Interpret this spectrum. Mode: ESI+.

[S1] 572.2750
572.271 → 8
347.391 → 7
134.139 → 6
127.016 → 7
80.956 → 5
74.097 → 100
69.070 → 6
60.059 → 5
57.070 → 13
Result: Fragments with one fitting formula: 74.097 C4H12N+, 69.070 C5H9+, 57.070 C4H9+. No formula scored well. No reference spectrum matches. tR 547 s.

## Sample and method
Source given for the study: environmental samples
Instrument: Q Exactive HF
Preparation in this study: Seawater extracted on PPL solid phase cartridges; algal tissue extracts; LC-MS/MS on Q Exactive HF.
Water position: Mid_water
Setting: kelp forest site 2
Material: seawater dissolved organic matter
Extract: PPL solid phase extraction
Project: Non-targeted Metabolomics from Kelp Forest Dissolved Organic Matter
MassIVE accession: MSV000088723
